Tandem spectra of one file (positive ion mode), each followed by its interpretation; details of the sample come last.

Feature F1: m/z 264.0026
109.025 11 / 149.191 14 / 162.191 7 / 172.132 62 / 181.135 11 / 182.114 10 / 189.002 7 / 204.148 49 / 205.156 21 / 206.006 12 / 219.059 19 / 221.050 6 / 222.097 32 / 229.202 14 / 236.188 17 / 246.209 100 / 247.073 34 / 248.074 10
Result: Reads as inorganic or metal-containing ion. This scan alone may not settle the call. Observed at 79.1 min.

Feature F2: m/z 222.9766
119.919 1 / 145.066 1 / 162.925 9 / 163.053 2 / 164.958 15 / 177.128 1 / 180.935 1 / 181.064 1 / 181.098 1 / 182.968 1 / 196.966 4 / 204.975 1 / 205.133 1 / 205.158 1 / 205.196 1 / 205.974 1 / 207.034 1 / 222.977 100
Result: Reads as inorganic or metal-containing ion. Observed at 79.9 min.

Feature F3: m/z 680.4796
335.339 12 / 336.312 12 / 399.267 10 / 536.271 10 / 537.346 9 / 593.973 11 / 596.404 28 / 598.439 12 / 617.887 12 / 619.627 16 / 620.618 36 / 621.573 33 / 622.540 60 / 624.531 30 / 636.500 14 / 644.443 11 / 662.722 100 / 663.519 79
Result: Ion formula probably C42H67NO4P+. Another ion of the same compound would help confirm this. Much of the strong signal is not assigned to this ion. Observed at 90.0 min.

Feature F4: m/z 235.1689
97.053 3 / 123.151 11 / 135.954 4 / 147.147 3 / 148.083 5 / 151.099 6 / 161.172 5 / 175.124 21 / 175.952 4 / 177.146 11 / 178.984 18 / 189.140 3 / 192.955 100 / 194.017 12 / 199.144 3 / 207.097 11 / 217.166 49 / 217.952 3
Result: Ion formula probably C15H23O2+. This scan alone may not settle the call. Much of the strong signal is not assigned to this ion. Observed at 84.0 min.

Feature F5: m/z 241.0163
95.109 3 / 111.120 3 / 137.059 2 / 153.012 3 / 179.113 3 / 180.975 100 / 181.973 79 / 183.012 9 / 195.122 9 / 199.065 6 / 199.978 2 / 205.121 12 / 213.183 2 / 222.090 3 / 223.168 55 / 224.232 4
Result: Reads as inorganic or metal-containing ion. This scan alone may not settle the call. Observed at 87.5 min.

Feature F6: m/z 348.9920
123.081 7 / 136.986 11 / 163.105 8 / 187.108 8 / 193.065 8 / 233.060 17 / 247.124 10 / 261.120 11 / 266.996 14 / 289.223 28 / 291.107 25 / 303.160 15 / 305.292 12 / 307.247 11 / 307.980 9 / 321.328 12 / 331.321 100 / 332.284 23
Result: Fragments with one fitting formula: 123.081 C8H11O+. Observed at 89.9 min.

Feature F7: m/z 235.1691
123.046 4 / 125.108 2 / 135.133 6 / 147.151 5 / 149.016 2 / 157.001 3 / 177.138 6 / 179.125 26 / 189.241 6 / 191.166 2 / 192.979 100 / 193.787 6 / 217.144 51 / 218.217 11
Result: Ion formula probably C15H23O2+. This scan alone may not settle the call. Much of the strong signal is not assigned to this ion. Observed at 78.8 min.

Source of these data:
Organism: Homo sapiens
Mass spectrometer: LTQ Orbitrap Velos
Study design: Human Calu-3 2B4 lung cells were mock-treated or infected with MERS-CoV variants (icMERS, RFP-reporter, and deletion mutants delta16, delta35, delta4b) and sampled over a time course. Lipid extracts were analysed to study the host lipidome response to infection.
Time: 0 hours
Treatment: MERS-CoV expressing RFP infection
Material: Calu-3 2B4 cells
Method: lipidomics, positive mode
Data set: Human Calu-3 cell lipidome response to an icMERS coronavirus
